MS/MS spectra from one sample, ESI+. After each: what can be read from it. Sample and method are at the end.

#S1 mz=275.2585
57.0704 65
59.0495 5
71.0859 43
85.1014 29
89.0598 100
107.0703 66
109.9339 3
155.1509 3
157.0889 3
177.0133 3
[M+H]+ of C16H34O3; probably 2-(2-dodecoxyethoxy)ethanol, CCCCCCCCCCCCOCCOCCO or a near isomer. Class: Organooxygen compounds. RT = 9.6 min.
Structure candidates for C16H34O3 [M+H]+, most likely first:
  2-(2-dodecoxyethoxy)ethanol, CCCCCCCCCCCCOCCOCCO 77%
  something else 23%
Fragment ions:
  m/z 107.0703 C4H11O3+
  m/z 85.1014 C6H13+
  m/z 71.0859 C5H11+
  m/z 59.0495 C3H7O+
  m/z 57.0704 C4H9+

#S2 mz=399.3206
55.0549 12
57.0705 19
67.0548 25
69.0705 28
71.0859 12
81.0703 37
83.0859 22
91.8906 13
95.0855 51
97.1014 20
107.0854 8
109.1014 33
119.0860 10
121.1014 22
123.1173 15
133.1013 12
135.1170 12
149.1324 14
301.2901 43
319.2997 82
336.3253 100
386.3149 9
No confident match or formula. RT = 9.7 min

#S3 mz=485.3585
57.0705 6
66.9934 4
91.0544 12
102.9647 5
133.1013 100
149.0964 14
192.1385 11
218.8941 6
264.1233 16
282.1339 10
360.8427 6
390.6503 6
Ranked ion formulas (unconfirmed): C26H49N2O6+ (score 0.11, explains 59%). RT = 9.8 min

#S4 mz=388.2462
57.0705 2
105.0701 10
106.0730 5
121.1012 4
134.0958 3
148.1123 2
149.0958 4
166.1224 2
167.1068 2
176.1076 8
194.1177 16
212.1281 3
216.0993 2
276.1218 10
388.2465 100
Ion formula probably C21H35NNaO4+. RT = 9.9 min.
Fragment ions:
  m/z 388.2465 C21H35NNaO4+ (precursor)
  m/z 276.1218 C13H19NNaO4+
  m/z 216.0993 C11H15NNaO2+
  m/z 212.1281 C11H18NO3+
  m/z 194.1177 C11H16NO2+
  m/z 176.1076 C11H14NO+
  m/z 167.1068 C10H15O2+
  m/z 166.1224 C10H16NO+
  m/z 149.0958 C10H13O+
  m/z 148.1123 C10H14N+
  m/z 134.0958 C9H12N+
  m/z 121.1012 C9H13+
  m/z 105.0701 C8H9+
  m/z 57.0705 C4H9+

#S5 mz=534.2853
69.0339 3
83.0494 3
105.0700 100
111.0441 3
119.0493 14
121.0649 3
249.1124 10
Ranked ion formulas (unconfirmed): C32H40NO6+ (score 0.84, explains 100%). Under C32H40NO6+: fragment formulas: 249.1124 C14H17O4+, 119.0493 C8H7O+, 105.0700 C8H9+. RT = 9.9 min

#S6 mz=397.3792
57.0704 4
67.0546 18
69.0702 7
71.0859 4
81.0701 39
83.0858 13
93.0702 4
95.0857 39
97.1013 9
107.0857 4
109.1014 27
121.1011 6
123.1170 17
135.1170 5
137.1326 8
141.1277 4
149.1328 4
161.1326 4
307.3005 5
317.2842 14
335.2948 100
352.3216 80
Ion formula probably C24H49N2O2+. This ion alone may not settle the call. RT = 9.9 min.
Fragment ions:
  m/z 352.3216 C22H42NO2+
  m/z 307.3005 C21H39O+
  m/z 161.1326 C12H17+
  m/z 149.1328 C11H17+
  m/z 141.1277 C9H17O+
  m/z 137.1326 C10H17+
  m/z 135.1170 C10H15+
  m/z 123.1170 C9H15+
  m/z 121.1011 C9H13+
  m/z 109.1014 C8H13+
  m/z 107.0857 C8H11+
  m/z 97.1013 C7H13+
  m/z 95.0857 C7H11+
  m/z 93.0702 C7H9+
  m/z 83.0858 C6H11+
  m/z 81.0701 C6H9+
  m/z 69.0702 C5H9+
  m/z 67.0546 C5H7+
  m/z 57.0704 C4H9+

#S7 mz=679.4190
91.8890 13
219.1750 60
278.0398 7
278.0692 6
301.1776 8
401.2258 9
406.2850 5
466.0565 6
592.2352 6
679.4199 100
Ion formula probably C39H60NaO8+. A better scan would help confirm this. RT = 10.1 min.
Structure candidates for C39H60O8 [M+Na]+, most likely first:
  CC(C)(C)c1cc(CCC(=O)OCC(CO)(CO)COC(=O)CCc2cc(C(C)(C)C)c(O)c(C(C)(C)C)c2)cc(C(C)(C)C)c1O 24%
  something else 76%
Fragment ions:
  m/z 679.4199 C39H60NaO8+ (precursor)
  m/z 301.1776 C17H26NaO3+
  m/z 278.0398 C11H11NaO7+•
  m/z 219.1750 C15H23O+

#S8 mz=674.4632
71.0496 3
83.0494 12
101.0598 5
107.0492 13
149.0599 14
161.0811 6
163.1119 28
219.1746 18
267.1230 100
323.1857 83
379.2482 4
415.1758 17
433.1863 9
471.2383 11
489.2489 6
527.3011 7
Likely CC(C)(C)c1cc(CCC(=O)OCC(CO)(CO)COC(=O)CCc2cc(C(C)(C)C)c(O)c(C(C)(C)C)c2)cc(C(C)(C)C)c1O (C39H60O8, [M+NH4]+). RT = 10.1 min.
Structure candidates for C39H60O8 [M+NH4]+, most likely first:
  CC(C)(C)c1cc(CCC(=O)OCC(CO)(CO)COC(=O)CCc2cc(C(C)(C)C)c(O)c(C(C)(C)C)c2)cc(C(C)(C)C)c1O 77%
  something else 23%
Fragment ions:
  m/z 489.2489 C27H37O8+
  m/z 433.1863 C23H29O8+
  m/z 323.1857 C18H27O5+
  m/z 267.1230 C14H19O5+
  m/z 219.1746 C15H23O+ from *Cc1cc(C(C)(C)C)c(O)c(C(C)(C)C)c1
  m/z 163.1119 C11H15O+
  m/z 161.0811 C7H13O4+
  m/z 149.0599 C9H9O2+
  m/z 107.0492 C7H7O+ hydroxybenzyl
  m/z 101.0598 C5H9O2+
  m/z 83.0494 C5H7O+

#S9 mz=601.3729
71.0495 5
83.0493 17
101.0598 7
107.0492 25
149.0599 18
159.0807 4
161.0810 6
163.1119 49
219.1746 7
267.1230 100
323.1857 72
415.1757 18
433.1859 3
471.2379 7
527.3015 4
Ion formula probably C35H53O8+. RT = 10.1 min.
Structure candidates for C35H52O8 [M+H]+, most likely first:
  CC(C)(C)c1cc(CCC(=O)OCC(CO)(CO)COC(=O)CCc2cc(C(C)(C)C)c(O)c(C(C)(C)C)c2)ccc1O (in silico) 16%
  something else 84%
Fragment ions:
  m/z 527.3015 C31H43O7+
  m/z 471.2379 C27H35O7+
  m/z 415.1757 C23H27O7+
  m/z 323.1857 C18H27O5+
  m/z 267.1230 C14H19O5+
  m/z 219.1746 C15H23O+
  m/z 163.1119 C11H15O+
  m/z 161.0810 C7H13O4+
  m/z 159.0807 C11H11O+
  m/z 149.0599 C9H9O2+
  m/z 107.0492 C7H7O+
  m/z 101.0598 C5H9O2+
  m/z 83.0493 C5H7O+
  m/z 71.0495 C4H7O+

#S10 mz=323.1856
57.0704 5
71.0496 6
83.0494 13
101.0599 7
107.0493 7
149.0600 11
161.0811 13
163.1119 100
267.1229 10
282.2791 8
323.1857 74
Ion formula probably C18H27O5+. This spectrum alone may not be enough to confirm it. RT = 10.1 min.
Fragment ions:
  m/z 323.1857 C18H27O5+ (precursor)
  m/z 267.1229 C14H19O5+
  m/z 163.1119 C11H15O+
  m/z 161.0811 C7H13O4+
  m/z 149.0600 C9H9O2+
  m/z 107.0493 C7H7O+
  m/z 101.0599 C5H9O2+
  m/z 83.0494 C5H7O+
  m/z 71.0496 C4H7O+
  m/z 57.0704 C4H9+

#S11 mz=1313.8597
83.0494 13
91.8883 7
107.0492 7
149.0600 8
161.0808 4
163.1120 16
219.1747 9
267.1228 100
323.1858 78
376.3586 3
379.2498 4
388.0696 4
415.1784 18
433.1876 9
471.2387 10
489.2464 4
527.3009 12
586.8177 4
No annotation. RT = 10.2 min

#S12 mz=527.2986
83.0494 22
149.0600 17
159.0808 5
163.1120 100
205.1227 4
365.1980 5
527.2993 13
Unknown. RT = 10.2 min

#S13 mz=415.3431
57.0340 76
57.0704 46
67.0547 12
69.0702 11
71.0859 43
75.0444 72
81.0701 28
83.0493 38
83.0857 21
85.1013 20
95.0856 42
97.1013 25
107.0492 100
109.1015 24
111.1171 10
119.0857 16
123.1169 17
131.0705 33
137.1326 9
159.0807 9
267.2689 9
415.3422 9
C24H47O5+; most likely C24H46O5 as [M+H]+. No structure assigned. Class: Glycerolipids. RT = 10.2 min.
Structure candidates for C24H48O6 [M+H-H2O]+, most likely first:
  3-(2,3-Dihydroxypropoxy)-2-hydroxypropyl stearate, CCCCCCCCCCCCCCCCCC(=O)OCC(O)COCC(O)CO 11%
  [2-(2,3-dihydroxypropoxy)-3-hydroxypropyl] octadecanoate, CCCCCCCCCCCCCCCCCC(=O)OCC(CO)OCC(O)CO 3%
  something else 86%
Fragment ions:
  m/z 415.3422 C24H47O5+ (precursor)
  m/z 267.2689 C18H35O+
  m/z 159.0807 C11H11O+
  m/z 137.1326 C10H17+
  m/z 131.0705 C6H11O3+
  m/z 123.1169 C9H15+
  m/z 119.0857 C9H11+
  m/z 111.1171 C8H15+
  m/z 109.1015 C8H13+
  m/z 107.0492 C7H7O+
  m/z 97.1013 C7H13+
  m/z 95.0856 C7H11+
  m/z 85.1013 C6H13+
  m/z 83.0857 C6H11+
  m/z 83.0493 C5H7O+
  m/z 81.0701 C6H9+
  m/z 75.0444 C3H7O2+
  m/z 71.0859 C5H11+
  m/z 69.0702 C5H9+
  m/z 67.0547 C5H7+
  m/z 57.0704 C4H9+
  m/z 57.0340 C3H5O+

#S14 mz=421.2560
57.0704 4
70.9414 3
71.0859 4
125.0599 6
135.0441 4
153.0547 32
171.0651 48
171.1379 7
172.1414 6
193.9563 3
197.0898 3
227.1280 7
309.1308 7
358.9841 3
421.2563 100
C22H38NaO6+; most likely C22H38O6 as [M+Na]+. No structure assigned. RT = 10.2 min.
Fragment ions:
  m/z 421.2563 C22H38NaO6+ (precursor)
  m/z 309.1308 C14H22NaO6+
  m/z 227.1280 C12H19O4+
  m/z 171.1379 C10H19O2+
  m/z 171.0651 C8H11O4+
  m/z 153.0547 C8H9O3+
  m/z 135.0441 C8H7O2+
  m/z 125.0599 C7H9O2+
  m/z 71.0859 C5H11+
  m/z 57.0704 C4H9+

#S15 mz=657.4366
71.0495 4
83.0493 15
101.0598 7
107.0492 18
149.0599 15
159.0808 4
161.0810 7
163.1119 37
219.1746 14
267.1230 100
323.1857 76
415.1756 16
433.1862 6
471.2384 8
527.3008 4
[M+H]+ of C39H60O8; best candidate, uncertain: CC(C)(C)c1cc(CCC(=O)OCC(CO)(CO)COC(=O)CCc2cc(C(C)(C)C)c(O)c(C(C)(C)C)c2)cc(C(C)(C)C)c1O. Class: Benzene and substituted derivatives. RT = 10.2 min.
Structure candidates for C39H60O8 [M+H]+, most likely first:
  CC(C)(C)c1cc(CCC(=O)OCC(CO)(CO)COC(=O)CCc2cc(C(C)(C)C)c(O)c(C(C)(C)C)c2)cc(C(C)(C)C)c1O 62%
  CC(C)(C)c1cc(CCC(=O)OCC(C)(COC(=O)CCc2cc(C(C)(C)C)c(O)c(C(C)(C)C)c2)C(O)O)cc(C(C)(C)C)c1O 7%
  something else 31%
Fragment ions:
  m/z 527.3008 C31H43O7+
  m/z 471.2384 C27H35O7+
  m/z 433.1862 C23H29O8+
  m/z 415.1756 C23H27O7+
  m/z 323.1857 C18H27O5+
  m/z 267.1230 C14H19O5+
  m/z 219.1746 C15H23O+
  m/z 163.1119 C11H15O+
  m/z 161.0810 C7H13O4+
  m/z 149.0599 C9H9O2+
  m/z 107.0492 C7H7O+
  m/z 101.0598 C5H9O2+
  m/z 83.0493 C5H7O+

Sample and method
Organism: Mus musculus
Instrument: Q Exactive
Study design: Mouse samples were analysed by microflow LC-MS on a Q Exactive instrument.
Preparation in this study: Microflow LC on a Q Exactive.
Method: microflow LC, Q Exactive
Study: 07192021 samples QE data
